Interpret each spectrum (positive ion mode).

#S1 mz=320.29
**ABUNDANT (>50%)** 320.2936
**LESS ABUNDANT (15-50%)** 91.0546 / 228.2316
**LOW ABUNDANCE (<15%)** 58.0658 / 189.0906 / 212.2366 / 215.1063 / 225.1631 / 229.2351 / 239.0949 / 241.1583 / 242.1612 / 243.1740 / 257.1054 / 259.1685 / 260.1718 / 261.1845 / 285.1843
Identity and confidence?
Low-mass fragments fit 91.0546 C7H7+. Observed at 34.4 min.

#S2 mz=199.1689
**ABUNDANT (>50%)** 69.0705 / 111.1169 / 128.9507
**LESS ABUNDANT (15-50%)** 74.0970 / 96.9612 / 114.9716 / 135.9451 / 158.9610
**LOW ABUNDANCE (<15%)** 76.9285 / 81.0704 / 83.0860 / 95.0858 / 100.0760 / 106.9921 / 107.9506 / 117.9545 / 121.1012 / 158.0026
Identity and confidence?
Low-mass fragments fit 111.1169 C8H15+, 95.0858 C7H11+. Observed at 34.3 min.

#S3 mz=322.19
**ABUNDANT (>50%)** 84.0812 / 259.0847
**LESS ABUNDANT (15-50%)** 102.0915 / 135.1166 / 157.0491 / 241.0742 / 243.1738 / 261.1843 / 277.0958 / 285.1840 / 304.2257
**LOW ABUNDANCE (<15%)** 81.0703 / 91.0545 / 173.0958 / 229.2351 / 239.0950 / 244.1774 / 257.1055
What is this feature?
Low-mass fragments fit 135.1166 C10H15+, 102.0915 C5H12NO+, 91.0545 C7H7+. Observed at 34.3 min.

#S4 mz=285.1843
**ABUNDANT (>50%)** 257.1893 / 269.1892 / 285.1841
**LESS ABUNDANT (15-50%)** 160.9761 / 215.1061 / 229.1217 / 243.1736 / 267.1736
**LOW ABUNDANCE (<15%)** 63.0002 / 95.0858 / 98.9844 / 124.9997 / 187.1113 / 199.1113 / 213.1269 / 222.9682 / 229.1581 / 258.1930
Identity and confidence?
Low-mass fragments fit 95.0858 C7H11+. Observed at 34.4 min.

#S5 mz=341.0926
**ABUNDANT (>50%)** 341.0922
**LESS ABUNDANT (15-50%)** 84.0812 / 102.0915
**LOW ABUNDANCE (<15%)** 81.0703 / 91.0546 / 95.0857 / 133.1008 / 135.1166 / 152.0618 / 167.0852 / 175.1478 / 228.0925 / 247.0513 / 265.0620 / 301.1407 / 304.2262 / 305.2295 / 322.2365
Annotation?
Low-mass fragments fit 135.1166 C10H15+, 133.1008 C10H13+, 102.0915 C5H12NO+, 95.0857 C7H11+. Observed at 34.3 min.

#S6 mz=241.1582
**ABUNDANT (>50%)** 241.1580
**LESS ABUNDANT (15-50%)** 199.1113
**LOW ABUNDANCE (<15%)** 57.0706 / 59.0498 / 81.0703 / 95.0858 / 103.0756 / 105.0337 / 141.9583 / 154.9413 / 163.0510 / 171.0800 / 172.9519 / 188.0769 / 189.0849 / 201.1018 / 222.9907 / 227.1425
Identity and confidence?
Low-mass fragments fit 95.0858 C7H11+. Observed at 34.3 min.

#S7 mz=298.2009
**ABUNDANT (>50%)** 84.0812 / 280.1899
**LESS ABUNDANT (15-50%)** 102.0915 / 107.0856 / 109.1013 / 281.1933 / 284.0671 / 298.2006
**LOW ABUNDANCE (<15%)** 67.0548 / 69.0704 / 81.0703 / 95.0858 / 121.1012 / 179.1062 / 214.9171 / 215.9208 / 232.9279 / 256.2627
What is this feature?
Low-mass fragments fit 109.1013 C8H13+, 107.0856 C8H11+, 102.0915 C5H12NO+, 95.0858 C7H11+. Observed at 34.3 min.

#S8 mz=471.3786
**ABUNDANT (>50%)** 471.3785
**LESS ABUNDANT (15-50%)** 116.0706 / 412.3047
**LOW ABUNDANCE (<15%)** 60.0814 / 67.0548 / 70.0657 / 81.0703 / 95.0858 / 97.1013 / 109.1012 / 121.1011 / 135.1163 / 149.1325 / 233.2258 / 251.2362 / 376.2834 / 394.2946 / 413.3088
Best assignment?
Low-mass fragments fit 149.1325 C11H17+, 135.1163 C10H15+, 116.0706 C5H10NO2+, 109.1012 C8H13+, 97.1013 C7H13+, 95.0858 C7H11+. Observed at 34.4 min.

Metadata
Species: Aspergillus wentii
Mass spectrometer: Q Exactive
Dataset: FAC-MS A terreus
